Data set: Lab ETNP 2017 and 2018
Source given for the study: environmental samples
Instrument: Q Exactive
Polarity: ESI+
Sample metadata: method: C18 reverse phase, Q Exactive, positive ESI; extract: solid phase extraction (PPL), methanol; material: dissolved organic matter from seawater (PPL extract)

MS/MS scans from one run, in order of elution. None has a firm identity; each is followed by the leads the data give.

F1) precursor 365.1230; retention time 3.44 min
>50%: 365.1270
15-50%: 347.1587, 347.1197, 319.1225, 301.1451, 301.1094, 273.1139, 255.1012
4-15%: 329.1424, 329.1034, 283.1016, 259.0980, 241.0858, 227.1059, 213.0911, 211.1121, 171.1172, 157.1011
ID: Small ions: 171.1172 C13H15+, 157.1011 C12H13+.

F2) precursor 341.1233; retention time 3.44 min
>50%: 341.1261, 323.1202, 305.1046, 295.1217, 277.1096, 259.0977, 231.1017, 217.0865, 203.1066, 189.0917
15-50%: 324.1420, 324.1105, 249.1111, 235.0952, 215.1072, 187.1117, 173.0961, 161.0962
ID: C16H21O8+; most likely C16H20O8 as [M+H]+. No structure assigned. Confidence 0.81.
Annotated peaks: m/z 161.0962 C11H13O+ | m/z 173.0961 C12H13O+ | m/z 187.1117 C13H15O+ | m/z 189.0917 C12H13O2+ | m/z 203.1066 C13H15O2+ | m/z 215.1072 C14H15O2+ | m/z 217.0865 C13H13O3+ | m/z 231.1017 C14H15O3+ | m/z 259.0977 C15H15O4+ loss of CH6O4 | m/z 341.1261 C16H21O8+ precursor

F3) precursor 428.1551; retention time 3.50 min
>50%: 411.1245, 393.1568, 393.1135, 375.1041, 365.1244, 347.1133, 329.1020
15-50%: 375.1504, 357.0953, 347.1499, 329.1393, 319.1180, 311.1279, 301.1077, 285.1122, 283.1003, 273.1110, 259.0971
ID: Ion formula C19H26NO10+; adduct and structure open. Confidence 0.99.
Annotated peaks: m/z 259.0971 C15H15O4+ | m/z 285.1122 C17H17O4+ | m/z 301.1077 C17H17O5+ | m/z 319.1180 C17H19O6+ | m/z 329.1020 C18H17O6+ loss of CH9NO4 | m/z 347.1133 C18H19O7+ loss of CH7NO3 | m/z 365.1244 C18H21O8+ loss of CH5NO2

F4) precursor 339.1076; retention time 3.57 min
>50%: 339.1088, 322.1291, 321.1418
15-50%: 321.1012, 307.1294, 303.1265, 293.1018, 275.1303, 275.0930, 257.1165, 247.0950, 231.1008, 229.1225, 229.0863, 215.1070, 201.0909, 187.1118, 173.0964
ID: Ion formula probably C16H19O8+. Possibly formed in the source. Confidence 0.85.
Annotated peaks: m/z 173.0964 C12H13O+ | m/z 187.1118 C13H15O+ | m/z 201.0909 C13H13O2+ | m/z 215.1070 C14H15O2+ | m/z 229.0863 C14H13O3+ | m/z 231.1008 C14H15O3+ | m/z 293.1018 C15H17O6+ loss of CH2O2 | m/z 339.1088 C16H19O8+ precursor

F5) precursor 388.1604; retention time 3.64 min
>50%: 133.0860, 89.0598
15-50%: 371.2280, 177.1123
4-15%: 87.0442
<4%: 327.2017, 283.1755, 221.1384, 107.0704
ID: C17H26NO9+; most likely C17H22O9 as [M+NH4]+. No structure assigned. Confidence 0.87.
Annotated peaks: m/z 87.0442 C4H7O2+ | m/z 89.0598 C4H9O2+ | m/z 133.0860 C6H13O3+ | m/z 177.1123 C8H17O4+

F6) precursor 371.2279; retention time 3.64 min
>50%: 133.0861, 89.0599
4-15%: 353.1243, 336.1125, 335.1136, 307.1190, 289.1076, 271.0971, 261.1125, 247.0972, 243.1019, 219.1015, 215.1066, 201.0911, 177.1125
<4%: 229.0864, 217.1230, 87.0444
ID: Tentatively Octaethylene glycol, OCCOCCOCCOCCOCCOCCOCCOCCO (C16H34O9, [M+H]+). Confidence 0.64.
Annotated peaks: m/z 89.0599 C4H9O2+ | m/z 133.0861 C6H13O3+ | m/z 177.1125 C8H17O4+ | m/z 201.0911 C13H13O2+
Chance of each structure for C16H34O9 [M+H]+: Octaethylene glycol, OCCOCCOCCOCCOCCOCCOCCOCCO, p=0.64 | none of these, p=0.36

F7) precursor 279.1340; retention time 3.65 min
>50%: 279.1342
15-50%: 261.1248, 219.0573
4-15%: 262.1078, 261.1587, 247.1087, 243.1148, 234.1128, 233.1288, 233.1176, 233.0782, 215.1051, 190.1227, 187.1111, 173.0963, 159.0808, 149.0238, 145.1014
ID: Ion formula C14H19N2O4+; adduct and structure open. A better scan would help confirm this.

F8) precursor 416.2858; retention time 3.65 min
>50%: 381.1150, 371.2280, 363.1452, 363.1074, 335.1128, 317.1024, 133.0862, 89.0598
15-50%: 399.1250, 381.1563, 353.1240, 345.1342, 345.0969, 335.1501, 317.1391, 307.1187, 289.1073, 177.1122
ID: Ion formula C18H42NO9+; adduct and structure open. A better scan would help confirm this. Much of the strong signal is not assigned to this ion.

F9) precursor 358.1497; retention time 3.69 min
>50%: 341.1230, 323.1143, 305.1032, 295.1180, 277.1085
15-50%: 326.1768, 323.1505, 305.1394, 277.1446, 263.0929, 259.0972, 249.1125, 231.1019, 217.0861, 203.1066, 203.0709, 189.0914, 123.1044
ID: Ion formula C16H24NO8+; adduct and structure open. Confidence 1.00.
Annotated peaks: m/z 189.0914 C12H13O2+ | m/z 203.1066 C13H15O2+ | m/z 217.0861 C13H13O3+ | m/z 231.1019 C14H15O3+ | m/z 249.1125 C14H17O4+ | m/z 259.0972 C15H15O4+ loss of CH9NO4 | m/z 295.1180 C15H19O6+ loss of CH5NO2 | m/z 305.1032 C16H17O6+ loss of 2 H2O + NH3 | m/z 341.1230 C16H21O8+ loss of NH3

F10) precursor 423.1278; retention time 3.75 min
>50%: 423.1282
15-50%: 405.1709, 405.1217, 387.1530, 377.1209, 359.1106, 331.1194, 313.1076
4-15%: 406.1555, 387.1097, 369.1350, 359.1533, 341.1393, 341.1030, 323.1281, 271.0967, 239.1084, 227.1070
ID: Not annotated.

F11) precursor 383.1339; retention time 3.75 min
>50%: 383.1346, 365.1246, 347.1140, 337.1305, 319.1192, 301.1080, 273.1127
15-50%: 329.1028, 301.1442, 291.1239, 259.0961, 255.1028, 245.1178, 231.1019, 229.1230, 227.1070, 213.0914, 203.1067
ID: C18H23O9+; most likely C18H22O9 as [M+H]+. No structure assigned. Confidence 0.93.
Annotated peaks: m/z 203.1067 C13H15O2+ | m/z 213.0914 C14H13O2+ | m/z 227.1070 C15H15O2+ | m/z 229.1230 C15H17O2+ | m/z 231.1019 C14H15O3+ | m/z 245.1178 C15H17O3+ | m/z 259.0961 C15H15O4+ | m/z 273.1127 C16H17O4+ | m/z 291.1239 C16H19O5+ loss of C2H4O4 | m/z 301.1080 C17H17O5+ loss of CH6O4 | m/z 329.1028 C18H17O6+ loss of 3 H2O | m/z 383.1346 C18H23O9+ precursor

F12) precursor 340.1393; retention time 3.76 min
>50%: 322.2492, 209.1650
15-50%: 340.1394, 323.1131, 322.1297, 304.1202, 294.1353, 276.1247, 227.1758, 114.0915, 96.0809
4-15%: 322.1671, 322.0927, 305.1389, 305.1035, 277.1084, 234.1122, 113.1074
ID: Ion formula C16H22NO7+; adduct and structure open. This ion alone may not settle the call.

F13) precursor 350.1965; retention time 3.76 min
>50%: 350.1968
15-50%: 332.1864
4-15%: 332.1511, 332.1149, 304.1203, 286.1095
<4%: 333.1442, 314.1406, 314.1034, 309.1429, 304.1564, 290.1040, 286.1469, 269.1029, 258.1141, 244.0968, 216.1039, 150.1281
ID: Mass differences fit H2O to 332.1864. Small ions: 150.1281 C10H16N+.

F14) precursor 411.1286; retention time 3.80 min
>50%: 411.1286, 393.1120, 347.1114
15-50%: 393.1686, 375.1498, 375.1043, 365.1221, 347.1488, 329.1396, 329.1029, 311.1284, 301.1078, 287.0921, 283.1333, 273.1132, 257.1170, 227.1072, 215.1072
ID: C19H23O10+; most likely C19H22O10 as [M+H]+. No structure assigned. Confidence 0.85.
Annotated peaks: m/z 215.1072 C14H15O2+ | m/z 227.1072 C15H15O2+ | m/z 257.1170 C16H17O3+ | m/z 273.1132 C16H17O4+ | m/z 287.0921 C16H15O5+ | m/z 301.1078 C17H17O5+ | m/z 329.1029 C18H17O6+ loss of CH6O4 | m/z 411.1286 C19H23O10+ precursor

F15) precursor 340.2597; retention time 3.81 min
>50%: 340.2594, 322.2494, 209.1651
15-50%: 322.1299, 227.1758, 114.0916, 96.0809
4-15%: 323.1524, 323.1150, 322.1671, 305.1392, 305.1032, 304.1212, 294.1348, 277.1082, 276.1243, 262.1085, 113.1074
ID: Tentatively O=C1CCCCCNC(=O)CCCCCNC(=O)CCCCCN1 (C18H33N3O3, [M+H]+). Class: Lactams. Confidence 0.66.
Annotated peaks: m/z 96.0809 C6H10N+ | m/z 113.1074 C6H13N2+ | m/z 114.0916 C6H12NO+ | m/z 209.1651 C12H21N2O+ | m/z 227.1758 C12H23N2O2+ | m/z 322.2494 C18H32N3O2+ loss of H2O | m/z 340.2594 C18H34N3O3+ precursor
Chance of each structure: O=C1CCCCCNC(=O)CCCCCNC(=O)CCCCCN1 as [M+H]+, p=0.66 | 6-[6-(6-aminohexanoylamino)hexanoylamino]hexanoic acid, NCCCCCC(=O)NCCCCCC(=O)NCCCCCC(=O)O as [M+H-H2O]+, p=0.03 | none of these, p=0.31

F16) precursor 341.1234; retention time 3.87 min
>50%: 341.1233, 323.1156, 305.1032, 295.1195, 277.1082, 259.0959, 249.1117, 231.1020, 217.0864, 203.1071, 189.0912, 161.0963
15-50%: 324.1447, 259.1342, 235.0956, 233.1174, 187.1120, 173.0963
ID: C16H21O8+; most likely C16H20O8 as [M+H]+. No structure assigned. Confidence 0.95.
Annotated peaks: m/z 161.0963 C11H13O+ | m/z 173.0963 C12H13O+ | m/z 187.1120 C13H15O+ | m/z 189.0912 C12H13O2+ | m/z 203.1071 C13H15O2+ | m/z 217.0864 C13H13O3+ | m/z 231.1020 C14H15O3+ | m/z 233.1174 C14H17O3+ | m/z 249.1117 C14H17O4+ loss of C2H4O4 | m/z 259.0959 C15H15O4+ loss of CH6O4 | m/z 277.1082 C15H17O5+ loss of CH2O2 + H2O | m/z 341.1233 C16H21O8+ precursor

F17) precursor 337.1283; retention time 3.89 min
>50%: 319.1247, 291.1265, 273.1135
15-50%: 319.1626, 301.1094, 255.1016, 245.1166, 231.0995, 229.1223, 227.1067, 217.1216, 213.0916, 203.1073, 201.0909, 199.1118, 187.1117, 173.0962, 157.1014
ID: Mass differences fit CH2O2 + H2O to 273.1135. Small ions: 157.1014 C12H13+.

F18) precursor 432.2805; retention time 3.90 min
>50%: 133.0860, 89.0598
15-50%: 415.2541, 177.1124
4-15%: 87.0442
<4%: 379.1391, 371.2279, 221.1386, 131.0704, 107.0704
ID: [M+NH4]+ of C18H38O10, probably Nonaethylene glycol, OCCOCCOCCOCCOCCOCCOCCOCCOCCO. Class: Organooxygen compounds. Confidence 0.88.
Annotated peaks: m/z 87.0442 C4H7O2+ | m/z 89.0598 C4H9O2+ | m/z 133.0860 C6H13O3+ | m/z 177.1124 C8H17O4+ | m/z 415.2541 C18H39O10+ loss of NH3
Chance of each structure for C18H38O10 [M+NH4]+: Nonaethylene glycol, OCCOCCOCCOCCOCCOCCOCCOCCOCCO, p=0.88 | none of these, p=0.12

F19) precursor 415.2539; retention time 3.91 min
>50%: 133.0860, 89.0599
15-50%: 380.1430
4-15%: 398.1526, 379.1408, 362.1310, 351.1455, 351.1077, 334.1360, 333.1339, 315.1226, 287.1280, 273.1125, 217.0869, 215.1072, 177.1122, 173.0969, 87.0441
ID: Small ions: 133.0860 C6H13O3+, 89.0599 C4H9O2+, 87.0441 C4H7O2+. Tentative formulas, best first: C18H39O10+ 0.33.

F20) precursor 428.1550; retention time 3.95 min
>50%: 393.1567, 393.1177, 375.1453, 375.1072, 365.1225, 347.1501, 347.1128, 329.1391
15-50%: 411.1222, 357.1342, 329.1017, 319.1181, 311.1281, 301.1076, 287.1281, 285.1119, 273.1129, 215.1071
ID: C19H26NO10+; most likely C19H22O10 as [M+NH4]+. No structure assigned. Confidence 0.88.
Annotated peaks: m/z 215.1071 C14H15O2+ | m/z 273.1129 C16H17O4+ | m/z 285.1119 C17H17O4+ | m/z 287.1281 C17H19O4+ | m/z 301.1076 C17H17O5+ | m/z 319.1181 C17H19O6+ | m/z 329.1017 C18H17O6+ loss of CH9NO4 | m/z 347.1128 C18H19O7+ loss of CH7NO3 | m/z 365.1225 C18H21O8+ loss of CH5NO2 | m/z 375.1072 C19H19O8+ loss of 2 H2O + NH3 | m/z 393.1177 C19H21O9+ loss of H2O + NH3

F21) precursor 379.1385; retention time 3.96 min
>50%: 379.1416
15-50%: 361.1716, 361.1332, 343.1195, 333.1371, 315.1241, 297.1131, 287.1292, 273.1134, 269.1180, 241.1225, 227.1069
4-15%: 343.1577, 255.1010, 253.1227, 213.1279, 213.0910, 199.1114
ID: No annotation.

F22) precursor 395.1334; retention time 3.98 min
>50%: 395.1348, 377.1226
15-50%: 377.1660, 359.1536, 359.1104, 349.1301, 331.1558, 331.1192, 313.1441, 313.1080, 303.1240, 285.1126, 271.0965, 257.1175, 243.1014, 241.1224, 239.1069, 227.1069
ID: C19H23O9+; most likely C19H22O9 as [M+H]+. No structure assigned. Confidence 0.89.
Annotated peaks: m/z 227.1069 C15H15O2+ | m/z 239.1069 C16H15O2+ | m/z 241.1224 C16H17O2+ | m/z 243.1014 C15H15O3+ | m/z 257.1175 C16H17O3+ | m/z 271.0965 C16H15O4+ | m/z 285.1126 C17H17O4+ | m/z 313.1080 C18H17O5+ loss of CH6O4 | m/z 377.1226 C19H21O8+ loss of H2O | m/z 395.1348 C19H23O9+ precursor

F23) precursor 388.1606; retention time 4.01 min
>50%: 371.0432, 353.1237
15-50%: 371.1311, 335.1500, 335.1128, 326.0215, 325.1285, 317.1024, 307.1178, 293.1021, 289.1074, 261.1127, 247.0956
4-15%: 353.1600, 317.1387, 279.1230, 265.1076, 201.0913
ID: C17H26NO9+; most likely C17H22O9 as [M+NH4]+. No structure assigned. Class: Prenol lipids. Confidence 0.96.
Annotated peaks: m/z 201.0913 C13H13O2+ | m/z 261.1127 C15H17O4+ | m/z 265.1076 C14H17O5+ | m/z 279.1230 C15H19O5+ | m/z 289.1074 C16H17O5+ loss of CH9NO4 | m/z 293.1021 C15H17O6+ loss of C2H9NO3 | m/z 307.1178 C16H19O6+ loss of CH7NO3 | m/z 317.1024 C17H17O6+ loss of H9NO3 | m/z 325.1285 C16H21O7+ loss of CH5NO2 | m/z 335.1128 C17H19O7+ loss of 2 H2O + NH3 | m/z 353.1237 C17H21O8+ loss of H2O + NH3

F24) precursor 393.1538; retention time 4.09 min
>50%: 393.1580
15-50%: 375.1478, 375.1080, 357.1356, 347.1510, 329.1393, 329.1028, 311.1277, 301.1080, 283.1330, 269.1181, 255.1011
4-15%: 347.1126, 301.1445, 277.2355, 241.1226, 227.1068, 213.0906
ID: Mass differences fit C2H6O to 347.1126, C6H12O6 to 213.0906.

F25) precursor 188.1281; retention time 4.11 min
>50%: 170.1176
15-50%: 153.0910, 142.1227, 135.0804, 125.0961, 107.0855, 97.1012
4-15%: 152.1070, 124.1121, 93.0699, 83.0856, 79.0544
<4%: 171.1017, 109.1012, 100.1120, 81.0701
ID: Tentatively 9-amino-9-oxononanoic acid, NC(=O)CCCCCCCC(=O)O (C9H17NO3, [M+H]+). Class: Fatty Acyls. Confidence 0.53.
Annotated peaks: m/z 79.0544 C6H7+ | m/z 83.0856 C6H11+ | m/z 93.0699 C7H9+ loss of C2H9NO3 | m/z 97.1012 C7H13+ loss of C2H5NO3 | m/z 107.0855 C8H11+ loss of CH7NO3 | m/z 124.1121 C8H14N+ loss of CH2O2 + H2O | m/z 125.0961 C8H13O+ loss of CH5NO2 | m/z 135.0804 C9H11O+ loss of 2 H2O + NH3 | m/z 142.1227 C8H16NO+ loss of CH2O2 | m/z 152.1070 C9H14NO+ loss of 2 H2O | m/z 153.0910 C9H13O2+ loss of H2O + NH3 | m/z 170.1176 C9H16NO2+ loss of H2O
Chance of each structure for C9H17NO3 [M+H]+: 9-amino-9-oxononanoic acid, NC(=O)CCCCCCCC(=O)O, p=0.53 | 8-amino-7-oxononanoic acid, CC(N)C(=O)CCCCCC(=O)O, p=0.07 | 8-amino-2-methyl-8-oxooctanoic acid, CC(CCCCCC(N)=O)C(=O)O, p=0.05 | none of these, p=0.35
